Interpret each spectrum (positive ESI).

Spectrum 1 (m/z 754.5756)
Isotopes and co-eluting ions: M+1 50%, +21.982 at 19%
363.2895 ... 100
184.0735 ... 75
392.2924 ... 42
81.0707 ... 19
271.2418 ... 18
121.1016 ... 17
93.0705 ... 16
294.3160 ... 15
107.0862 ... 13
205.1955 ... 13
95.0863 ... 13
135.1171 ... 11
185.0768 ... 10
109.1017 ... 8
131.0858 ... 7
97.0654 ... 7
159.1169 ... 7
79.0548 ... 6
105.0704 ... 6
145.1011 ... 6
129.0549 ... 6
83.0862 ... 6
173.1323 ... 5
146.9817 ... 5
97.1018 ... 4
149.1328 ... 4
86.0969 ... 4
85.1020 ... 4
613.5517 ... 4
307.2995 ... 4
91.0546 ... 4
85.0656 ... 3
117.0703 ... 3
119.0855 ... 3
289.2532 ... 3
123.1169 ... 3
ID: Composition C43H81NO7P+; not identified further. It comes off at 674 s. Energy setting: 25.
Peak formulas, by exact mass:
  79.0548 = C6H7+
  81.0707 = C6H9+
  83.0862 = C6H11+
  85.1020 = C6H13+
  86.0969 = C5H12N+
  93.0705 = C7H9+
  95.0863 = C7H11+
  97.0654 = C6H9O+
  97.1018 = C7H13+
  105.0704 = C8H9+
  107.0862 = C8H11+
  109.1017 = C8H13+
  121.1016 = C9H13+
  129.0549 = C6H9O3+
  131.0858 = C10H11+
  135.1171 = C10H15+
  145.1011 = C11H13+
  149.1328 = C11H17+
  159.1169 = C12H15+
  184.0735 = C5H15NO4P+
  205.1955 = C15H25+
  294.3160 = C20H40N+

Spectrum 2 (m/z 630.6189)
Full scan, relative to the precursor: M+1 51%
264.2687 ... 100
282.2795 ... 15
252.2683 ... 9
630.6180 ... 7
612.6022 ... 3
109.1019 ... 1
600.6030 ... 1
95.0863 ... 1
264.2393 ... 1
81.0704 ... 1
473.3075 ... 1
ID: Composition C42H80NO2+; not identified further. It comes off at 675 s. Energy setting: 25.

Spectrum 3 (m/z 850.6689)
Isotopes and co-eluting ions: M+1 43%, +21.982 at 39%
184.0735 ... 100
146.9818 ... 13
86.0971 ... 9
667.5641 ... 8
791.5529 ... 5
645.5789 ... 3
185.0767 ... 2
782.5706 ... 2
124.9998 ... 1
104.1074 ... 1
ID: Likely the lipid PC O-42:5 (C50H92NO7P, [M+H]+). It comes off at 675 s. Energy setting: 25.
Peak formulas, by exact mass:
  86.0971 = C5H12N+
  184.0735 = C5H15NO4P+

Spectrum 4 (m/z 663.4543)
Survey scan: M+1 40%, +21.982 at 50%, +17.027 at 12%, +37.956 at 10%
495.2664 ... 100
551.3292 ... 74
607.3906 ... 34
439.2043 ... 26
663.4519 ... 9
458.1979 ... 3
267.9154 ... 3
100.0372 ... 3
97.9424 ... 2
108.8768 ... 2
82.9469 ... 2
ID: Likely Tris(2,4-di-tert-butylphenyl)phosphate, CC(C)(C)c1ccc(OP(=O)(Oc2ccc(C(C)(C)C)cc2C(C)(C)C)Oc2ccc(C(C)(C)C)cc2C(C)(C)C)c(C(C)(C)C)c1 (C42H63O4P, [M+H]+). It comes off at 677 s. Energy setting: 25.

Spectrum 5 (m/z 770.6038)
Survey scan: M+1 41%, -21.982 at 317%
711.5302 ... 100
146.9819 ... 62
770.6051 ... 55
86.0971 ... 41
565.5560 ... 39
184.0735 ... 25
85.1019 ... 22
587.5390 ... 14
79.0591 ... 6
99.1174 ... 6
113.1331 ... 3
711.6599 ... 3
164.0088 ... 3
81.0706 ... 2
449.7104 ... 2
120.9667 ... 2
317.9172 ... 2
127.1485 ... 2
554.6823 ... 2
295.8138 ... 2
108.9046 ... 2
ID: Composition C42H86NNaO7P+; not identified further. Class: Glycerophospholipids. This ion alone may not settle the call. It comes off at 678 s. Energy setting: 25.
Peak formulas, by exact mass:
  85.1019 = C6H13+
  86.0971 = C5H12N+
  99.1174 = C7H15+
  146.9819 = C2H5NaO4P+
  587.5390 = C37H72NaO3+
  770.6051 = C42H86NNaO7P+ (precursor)

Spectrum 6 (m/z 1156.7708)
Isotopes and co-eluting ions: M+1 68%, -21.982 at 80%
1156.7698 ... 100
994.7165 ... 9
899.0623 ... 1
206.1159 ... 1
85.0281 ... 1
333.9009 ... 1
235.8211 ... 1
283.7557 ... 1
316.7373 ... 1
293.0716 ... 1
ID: Ion formula probably C60H111NNaO18+. This scan alone may not settle the call. It comes off at 679 s. Energy setting: 25.
Ranked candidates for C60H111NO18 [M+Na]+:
  CCCCCCCCC=CCCCCCCCCCCCCCC(=O)NC(COC1OC(CO)C(OC2OC(CO)C(OC3OC(CO)C(O)C(O)C3O)C(O)C2O)C(O)C1O)C(O)C=CCCCCCCCCCCCCC (0.11)
  iGb3Cer d18:1/24:1, CCCCCCCCC=CCCCCCCCCCCCCCC(=O)NC(COC1OC(CO)C(OC2OC(CO)C(O)C(OC3OC(CO)C(O)C(O)C3O)C2O)C(O)C1O)C(O)C=CCCCCCCCCCCCCC (0.09)
  CCCC=CCCC=CC(O)C(COC1OC(CO)C(OC2OC(CO)C(OC3OC(CO)C(O)C(O)C3O)C(O)C2O)C(O)C1O)NC(=O)CCCCCCCCCCCCCCCCCCCCCCCCCCCCC (0.03)
  other (0.77)
Peak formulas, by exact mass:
  85.0281 = C4H5O2+
  206.1159 = C10H17NNaO2+
  1156.7698 = C60H111NNaO18+ (precursor)

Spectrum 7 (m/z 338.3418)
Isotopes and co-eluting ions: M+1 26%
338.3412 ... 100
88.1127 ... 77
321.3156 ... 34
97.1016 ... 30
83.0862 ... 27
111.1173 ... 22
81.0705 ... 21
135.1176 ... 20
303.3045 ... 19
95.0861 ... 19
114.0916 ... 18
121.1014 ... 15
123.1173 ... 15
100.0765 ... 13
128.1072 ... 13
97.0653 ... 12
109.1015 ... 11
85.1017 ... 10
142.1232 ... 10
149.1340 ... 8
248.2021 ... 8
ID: Neutral losses: NH3 to 321.3156. Low-mass fragments fit 142.1232 C8H16NO+, 135.1176 C10H15+, 128.1072 C7H14NO+, 123.1173 C9H15+, 121.1014 C9H13+, 114.0916 C6H12NO+, 111.1173 C8H15+, 109.1015 C8H13+, 100.0765 C5H10NO+, 97.1016 C7H13+, 97.0653 C6H9O+, 95.0861 C7H11+, 88.1127 C5H14N+, 85.1017 C6H13+, 83.0862 C6H11+, 81.0705 C6H9+. It comes off at 680 s. Energy setting: 25.

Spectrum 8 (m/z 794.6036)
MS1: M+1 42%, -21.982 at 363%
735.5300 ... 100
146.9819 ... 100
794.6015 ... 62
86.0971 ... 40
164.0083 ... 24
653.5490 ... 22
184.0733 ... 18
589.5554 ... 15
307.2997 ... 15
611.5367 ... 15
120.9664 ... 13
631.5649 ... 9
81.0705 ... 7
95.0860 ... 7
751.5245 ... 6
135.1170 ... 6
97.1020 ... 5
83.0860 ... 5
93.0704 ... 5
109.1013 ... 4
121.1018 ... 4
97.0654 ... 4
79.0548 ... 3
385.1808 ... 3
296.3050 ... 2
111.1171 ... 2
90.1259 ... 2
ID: Low-mass fragments fit 135.1170 C10H15+, 97.1020 C7H13+, 95.0860 C7H11+, 86.0971 C5H12N+, 81.0705 C6H9+. It comes off at 681 s. Energy setting: 25.

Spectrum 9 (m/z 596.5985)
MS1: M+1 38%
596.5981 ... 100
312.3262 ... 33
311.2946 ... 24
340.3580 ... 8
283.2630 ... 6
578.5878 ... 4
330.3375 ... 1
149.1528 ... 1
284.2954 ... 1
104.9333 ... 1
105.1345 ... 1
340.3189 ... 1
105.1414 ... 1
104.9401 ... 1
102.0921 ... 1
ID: Composition C38H78NO3+; not identified further. It comes off at 681 s. Energy setting: 25.

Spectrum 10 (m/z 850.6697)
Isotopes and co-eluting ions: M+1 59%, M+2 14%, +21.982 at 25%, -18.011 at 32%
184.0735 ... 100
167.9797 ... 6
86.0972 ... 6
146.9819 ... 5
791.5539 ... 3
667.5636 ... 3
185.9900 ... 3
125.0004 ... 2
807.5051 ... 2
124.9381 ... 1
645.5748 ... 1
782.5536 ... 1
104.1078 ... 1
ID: Likely the lipid PC O-42:5 (C50H92NO7P, [M+H]+). It comes off at 682 s. Energy setting: 25.
Peak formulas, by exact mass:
  86.0972 = C5H12N+
  184.0735 = C5H15NO4P+

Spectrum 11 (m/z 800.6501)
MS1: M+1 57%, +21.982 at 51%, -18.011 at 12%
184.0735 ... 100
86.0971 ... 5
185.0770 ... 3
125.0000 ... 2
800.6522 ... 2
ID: Ion C46H91NO7P+, likely [M+H]+ of C46H90NO7P; structure open. Class: Glycerophospholipids. It comes off at 683 s. Energy setting: 25.
Peak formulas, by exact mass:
  86.0971 = C5H12N+
  184.0735 = C5H15NO4P+
  800.6522 = C46H91NO7P+ (precursor)

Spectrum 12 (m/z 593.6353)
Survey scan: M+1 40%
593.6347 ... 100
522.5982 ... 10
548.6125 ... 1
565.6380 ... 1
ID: Ion formula probably C39H81N2O+. It comes off at 684 s. Energy setting: 25.
Ranked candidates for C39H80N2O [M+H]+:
  CCCCCCCCCCCCCCCCCCN(CCCCCCCCCCCCCCCCCC)CCNC=O (in silico) (0.12)
  other (0.88)
Peak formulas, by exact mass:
  522.5982 = C36H76N+
  593.6347 = C39H81N2O+ (precursor)

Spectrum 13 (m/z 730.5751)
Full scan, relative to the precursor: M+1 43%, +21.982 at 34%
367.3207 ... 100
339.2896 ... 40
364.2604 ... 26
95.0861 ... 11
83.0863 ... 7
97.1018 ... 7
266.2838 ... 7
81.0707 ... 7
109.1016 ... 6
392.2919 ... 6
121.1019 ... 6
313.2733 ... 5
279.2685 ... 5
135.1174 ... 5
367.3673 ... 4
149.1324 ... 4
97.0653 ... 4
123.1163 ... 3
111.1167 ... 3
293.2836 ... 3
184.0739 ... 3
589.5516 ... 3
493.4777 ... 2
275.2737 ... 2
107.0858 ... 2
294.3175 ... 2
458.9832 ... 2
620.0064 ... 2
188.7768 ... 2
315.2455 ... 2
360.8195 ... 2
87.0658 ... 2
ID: Composition C41H81NO7P+; not identified further. It comes off at 684 s. Energy setting: 25.

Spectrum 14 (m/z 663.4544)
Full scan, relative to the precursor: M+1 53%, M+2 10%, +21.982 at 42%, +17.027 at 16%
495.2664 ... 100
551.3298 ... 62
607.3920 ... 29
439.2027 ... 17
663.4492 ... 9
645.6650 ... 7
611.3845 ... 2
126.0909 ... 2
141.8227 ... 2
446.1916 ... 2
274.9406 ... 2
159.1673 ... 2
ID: Likely Tris(2,4-di-tert-butylphenyl)phosphate, CC(C)(C)c1ccc(OP(=O)(Oc2ccc(C(C)(C)C)cc2C(C)(C)C)Oc2ccc(C(C)(C)C)cc2C(C)(C)C)c(C(C)(C)C)c1 (C42H63O4P, [M+H]+). It comes off at 684 s. Energy setting: 25.

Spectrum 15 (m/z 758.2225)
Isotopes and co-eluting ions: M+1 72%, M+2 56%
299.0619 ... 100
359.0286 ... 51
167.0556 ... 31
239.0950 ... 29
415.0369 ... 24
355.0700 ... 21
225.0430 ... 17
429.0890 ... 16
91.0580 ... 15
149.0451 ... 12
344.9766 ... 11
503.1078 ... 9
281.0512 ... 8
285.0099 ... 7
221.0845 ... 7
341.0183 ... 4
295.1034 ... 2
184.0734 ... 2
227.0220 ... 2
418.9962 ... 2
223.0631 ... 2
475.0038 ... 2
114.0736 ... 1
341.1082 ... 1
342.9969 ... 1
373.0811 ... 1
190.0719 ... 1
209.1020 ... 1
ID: Reads as siloxane background ion. It comes off at 685 s. Energy setting: 25.

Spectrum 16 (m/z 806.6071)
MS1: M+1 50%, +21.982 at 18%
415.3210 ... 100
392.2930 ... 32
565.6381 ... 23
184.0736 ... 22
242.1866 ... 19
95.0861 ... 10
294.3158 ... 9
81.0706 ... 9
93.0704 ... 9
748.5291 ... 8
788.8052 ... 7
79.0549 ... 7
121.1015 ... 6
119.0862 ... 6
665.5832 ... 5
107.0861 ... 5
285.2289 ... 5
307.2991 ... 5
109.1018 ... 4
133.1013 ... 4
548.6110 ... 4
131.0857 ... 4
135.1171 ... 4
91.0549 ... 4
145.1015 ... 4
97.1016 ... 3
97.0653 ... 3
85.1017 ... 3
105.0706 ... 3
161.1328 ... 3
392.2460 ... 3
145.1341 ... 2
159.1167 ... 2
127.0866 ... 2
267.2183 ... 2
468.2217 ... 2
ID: Composition C47H85NO7P+; not identified further. It comes off at 686 s. Energy setting: 25.

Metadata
Acquired on: Thermo Q Exactive Orbitrap
Sample metadata: method: positive ion mode; run type: pooled QC; chromatography: Reversed phase; ACQUITY UPLC CSH C18 (150 x 2.1mm,1.7um); sample source: Renal cancer cells (RCC4) Factor Value[Ion
Study: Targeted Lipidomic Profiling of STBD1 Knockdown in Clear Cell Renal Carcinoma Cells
